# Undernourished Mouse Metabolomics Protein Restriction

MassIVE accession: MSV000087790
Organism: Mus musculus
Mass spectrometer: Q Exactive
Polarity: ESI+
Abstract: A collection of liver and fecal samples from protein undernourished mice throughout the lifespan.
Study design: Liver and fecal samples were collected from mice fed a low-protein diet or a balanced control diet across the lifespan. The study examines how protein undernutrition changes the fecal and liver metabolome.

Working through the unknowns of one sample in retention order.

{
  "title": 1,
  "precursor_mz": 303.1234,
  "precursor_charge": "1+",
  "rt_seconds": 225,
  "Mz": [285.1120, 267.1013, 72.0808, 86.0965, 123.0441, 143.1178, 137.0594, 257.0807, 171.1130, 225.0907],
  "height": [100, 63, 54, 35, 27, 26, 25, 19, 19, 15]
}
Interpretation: Neutral losses: H2O to 285.1120, 2 H2O to 267.1013, C2H6O to 257.0807. Fragments with one fitting formula: 171.1130 C8H15N2O2+, 143.1178 C7H15N2O+, 123.0441 C7H7O2+, 86.0965 C5H12N+, 72.0808 C4H10N+. Formula candidates: C10H19N6O3S+, score 0.09.

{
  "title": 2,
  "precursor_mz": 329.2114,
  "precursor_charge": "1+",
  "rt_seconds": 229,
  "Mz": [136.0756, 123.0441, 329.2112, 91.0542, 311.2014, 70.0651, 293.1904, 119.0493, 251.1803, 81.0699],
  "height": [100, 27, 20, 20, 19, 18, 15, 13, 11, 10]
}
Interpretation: Neutral losses: H2O to 311.2014, 2 H2O to 293.1904. Fragments with one fitting formula: 136.0756 C8H10NO+, 123.0441 C7H7O2+, 91.0542 C7H7+, 81.0699 C6H9+, 70.0651 C4H8N+.

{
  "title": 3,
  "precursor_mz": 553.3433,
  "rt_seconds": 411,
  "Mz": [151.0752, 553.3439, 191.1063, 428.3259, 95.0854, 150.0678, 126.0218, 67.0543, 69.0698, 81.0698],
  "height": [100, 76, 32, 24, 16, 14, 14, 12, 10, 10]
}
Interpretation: Fragments with one fitting formula: 95.0854 C7H11+, 81.0698 C6H9+, 69.0698 C5H9+, 67.0543 C5H7+.

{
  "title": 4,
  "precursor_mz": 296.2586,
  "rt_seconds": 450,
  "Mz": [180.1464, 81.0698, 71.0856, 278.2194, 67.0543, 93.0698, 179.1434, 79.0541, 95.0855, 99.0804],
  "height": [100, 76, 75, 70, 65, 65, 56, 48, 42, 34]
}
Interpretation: Ion formula probably C18H34NO2+. Confidence 0.71.
Peak formulas, by exact mass: m/z 67.0543 C5H7+ | m/z 71.0856 C5H11+ | m/z 79.0541 C6H7+ | m/z 81.0698 C6H9+ | m/z 93.0698 C7H9+ | m/z 95.0855 C7H11+ | m/z 99.0804 C6H11O+ | m/z 179.1434 C12H19O+

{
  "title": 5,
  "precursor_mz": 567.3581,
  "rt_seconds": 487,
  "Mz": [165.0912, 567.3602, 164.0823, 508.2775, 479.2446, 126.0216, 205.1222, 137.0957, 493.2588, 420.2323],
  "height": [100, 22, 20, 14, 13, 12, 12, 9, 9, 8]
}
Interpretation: Fragments with one fitting formula: 165.0912 C10H13O2+, 137.0957 C9H13O+.
